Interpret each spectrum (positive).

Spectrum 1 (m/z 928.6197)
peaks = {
    71.039: 146,
    87.045: (592, "C4H7O2+"),
    89.060: (999, "C4H9O2+"),
    91.055: (156, "C7H7+"),
    121.065: (272, "C8H9O+"),
    130.086: 307,
    133.086: (942, "C6H13O3+"),
    177.112: (348, "C8H17O4+"),
    216.192: 135,
    229.258: 167,
    233.191: (363, "C16H25O+"),
    277.216: 392,
    463.651: 144,
    499.463: 163,
    834.486: 188
}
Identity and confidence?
Best ion formula, uncertain: C46H90NO17+. Confidence 0.78. Energy setting: 27.5.

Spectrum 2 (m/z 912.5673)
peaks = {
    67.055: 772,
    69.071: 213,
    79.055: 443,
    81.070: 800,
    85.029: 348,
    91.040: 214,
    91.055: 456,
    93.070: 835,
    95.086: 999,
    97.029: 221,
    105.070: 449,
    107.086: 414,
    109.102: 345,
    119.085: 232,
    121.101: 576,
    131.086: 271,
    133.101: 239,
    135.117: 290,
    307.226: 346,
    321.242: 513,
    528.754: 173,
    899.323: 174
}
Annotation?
Small ions: 135.117 C10H15+, 133.101 C10H13+, 131.086 C10H11+, 121.101 C9H13+, 109.102 C8H13+, 107.086 C8H11+, 105.070 C8H9+, 97.029 C5H5O2+, 95.086 C7H11+, 93.070 C7H9+, 91.055 C7H7+, 91.040 C3H7O3+, 85.029 C4H5O2+, 81.070 C6H9+, 79.055 C6H7+. Energy setting: 27.5.

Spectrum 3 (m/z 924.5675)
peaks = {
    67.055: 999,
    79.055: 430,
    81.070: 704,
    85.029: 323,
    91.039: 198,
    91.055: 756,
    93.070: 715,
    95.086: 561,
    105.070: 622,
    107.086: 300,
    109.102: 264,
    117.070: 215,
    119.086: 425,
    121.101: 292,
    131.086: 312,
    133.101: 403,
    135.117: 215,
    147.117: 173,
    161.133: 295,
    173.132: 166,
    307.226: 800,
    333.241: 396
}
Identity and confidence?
Small ions: 173.132 C13H17+, 161.133 C12H17+, 135.117 C10H15+, 131.086 C10H11+, 121.101 C9H13+, 119.086 C9H11+, 117.070 C9H9+, 109.102 C8H13+, 107.086 C8H11+, 105.070 C8H9+, 95.086 C7H11+, 93.070 C7H9+, 91.055 C7H7+, 91.039 C3H7O3+, 85.029 C4H5O2+, 81.070 C6H9+, 79.055 C6H7+, 67.055 C5H7+. Energy setting: 27.5.

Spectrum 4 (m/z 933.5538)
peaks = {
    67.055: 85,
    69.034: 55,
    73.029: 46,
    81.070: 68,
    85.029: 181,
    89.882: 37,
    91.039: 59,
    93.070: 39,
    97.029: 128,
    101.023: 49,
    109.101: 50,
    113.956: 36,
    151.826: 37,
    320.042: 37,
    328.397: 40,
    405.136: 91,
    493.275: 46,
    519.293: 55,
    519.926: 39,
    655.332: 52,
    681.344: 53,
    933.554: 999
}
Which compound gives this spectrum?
Small ions: 109.101 C8H13+, 101.023 C4H5O3+, 97.029 C5H5O2+, 93.070 C7H9+, 91.039 C3H7O3+, 85.029 C4H5O2+, 81.070 C6H9+, 73.029 C3H5O2+, 69.034 C4H5O+. Energy setting: 27.5.

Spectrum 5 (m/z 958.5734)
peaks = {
    67.055: (999, "C5H7+"),
    69.071: (261, "C5H9+"),
    79.055: (485, "C6H7+"),
    81.071: (661, "C6H9+"),
    91.040: (188, "C3H7O3+"),
    91.055: (625, "C7H7+"),
    93.071: (764, "C7H9+"),
    95.050: (264, "C6H7O+"),
    95.086: (857, "C7H11+"),
    105.071: (632, "C8H9+"),
    107.086: (529, "C8H11+"),
    117.071: (206, "C9H9+"),
    119.086: (329, "C9H11+"),
    121.102: (307, "C9H13+"),
    131.086: (235, "C10H11+"),
    134.957: 205,
    145.131: 223,
    307.228: (526, "C19H31O3+"),
    311.315: 250,
    355.334: 253,
    756.302: 348
}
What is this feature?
Best ion formula, uncertain: C49H84NO17+. Confidence 0.80. Energy setting: 27.5.

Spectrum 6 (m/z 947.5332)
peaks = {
    67.898: 67,
    79.054: (72, "C6H7+"),
    81.070: (103, "C6H9+"),
    85.029: (141, "C4H5O2+"),
    91.040: (78, "C3H7O3+"),
    97.029: (103, "C5H5O2+"),
    219.977: 80,
    405.131: 108,
    653.316: (156, "C31H50NaO13+"),
    947.534: (999, "precursor")
}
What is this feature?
Best ion formula, uncertain: C49H80NaO16+. Confidence 0.54. Energy setting: 27.5.
Chance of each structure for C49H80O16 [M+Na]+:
- COC(=O)C12CCC(C)(C)CC1C1=CCC3C4(C)CCC(OC5OC(CO)C(OC6OC(C)C(O)C(O)C6O)C(O)C5OC5OC(C)C(O)C(O)C5O)C(C)(C)C4CCC3(C)C1(C)CC2, p=0.20
- CCOC(=O)C12CCC(C)(C)CC1C1=CCC3C4(C)CCC(OC5OCC(OC6OC(CO)C(O)C(O)C6O)C(O)C5OC5OC(C)C(O)C(O)C5O)C(C)(C)C4CCC3(C)C1(C)CC2, p=0.04
- COC1OC(C=C(C)C)CC1C1CCC2(C)C3=CCC4C(C)(C)C(OC5OC(COC6OC(C)C(O)C(O)C6O)C(O)C(O)C5OC5OC(C)C(O)C(O)C5O)CCC4(C)C3CCC12C, p=0.03
- not listed, p=0.73

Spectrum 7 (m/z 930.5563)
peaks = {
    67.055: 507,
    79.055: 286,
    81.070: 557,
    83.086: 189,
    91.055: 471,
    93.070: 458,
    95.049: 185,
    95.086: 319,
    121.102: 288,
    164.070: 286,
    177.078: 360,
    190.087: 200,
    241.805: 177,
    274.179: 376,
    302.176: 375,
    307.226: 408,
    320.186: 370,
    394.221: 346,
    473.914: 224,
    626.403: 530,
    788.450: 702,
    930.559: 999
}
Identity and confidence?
Small ions: 121.102 C9H13+, 95.086 C7H11+, 95.049 C6H7O+, 93.070 C7H9+, 91.055 C7H7+, 83.086 C6H11+, 81.070 C6H9+, 79.055 C6H7+, 67.055 C5H7+. Energy setting: 27.5.

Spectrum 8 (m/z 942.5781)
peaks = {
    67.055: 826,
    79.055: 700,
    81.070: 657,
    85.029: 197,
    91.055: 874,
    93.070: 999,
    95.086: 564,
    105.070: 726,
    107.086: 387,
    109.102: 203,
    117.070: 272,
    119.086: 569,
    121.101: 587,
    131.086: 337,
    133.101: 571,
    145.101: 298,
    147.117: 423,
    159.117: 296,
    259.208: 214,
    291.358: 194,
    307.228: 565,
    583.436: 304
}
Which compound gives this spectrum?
Small ions: 159.117 C12H15+, 147.117 C11H15+, 145.101 C11H13+, 133.101 C10H13+, 131.086 C10H11+, 121.101 C9H13+, 119.086 C9H11+, 117.070 C9H9+, 109.102 C8H13+, 107.086 C8H11+, 105.070 C8H9+, 95.086 C7H11+, 93.070 C7H9+, 91.055 C7H7+, 85.029 C4H5O2+, 81.070 C6H9+, 79.055 C6H7+. Energy setting: 27.5.

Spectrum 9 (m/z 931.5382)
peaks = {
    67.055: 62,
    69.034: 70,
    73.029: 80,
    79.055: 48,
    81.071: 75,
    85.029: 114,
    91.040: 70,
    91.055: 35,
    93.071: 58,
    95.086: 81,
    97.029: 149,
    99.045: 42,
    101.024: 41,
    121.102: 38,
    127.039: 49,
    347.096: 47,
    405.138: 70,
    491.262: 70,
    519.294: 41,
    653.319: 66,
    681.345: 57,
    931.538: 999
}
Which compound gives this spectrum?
Small ions: 127.039 C6H7O3+, 121.102 C9H13+, 101.024 C4H5O3+, 99.045 C5H7O2+, 97.029 C5H5O2+, 95.086 C7H11+, 93.071 C7H9+, 91.055 C7H7+, 91.040 C3H7O3+, 85.029 C4H5O2+. Energy setting: 27.5.

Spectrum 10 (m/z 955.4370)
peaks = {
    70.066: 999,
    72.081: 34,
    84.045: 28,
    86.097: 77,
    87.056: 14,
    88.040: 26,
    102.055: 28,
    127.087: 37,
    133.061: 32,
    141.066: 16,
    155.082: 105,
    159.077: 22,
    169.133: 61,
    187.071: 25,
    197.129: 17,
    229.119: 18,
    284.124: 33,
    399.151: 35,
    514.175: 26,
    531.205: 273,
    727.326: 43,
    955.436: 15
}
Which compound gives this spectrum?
Small ions: 155.082 C7H11N2O2+, 86.097 C5H12N+, 70.066 C4H8N+. Energy setting: 27.5.

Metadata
Organism listed for the study: Marchantia polymorpha
Instrument: Q Exactive
Dataset: Reference metabolome of Marchantia polymorpha, several tissues, redundant spectra removed
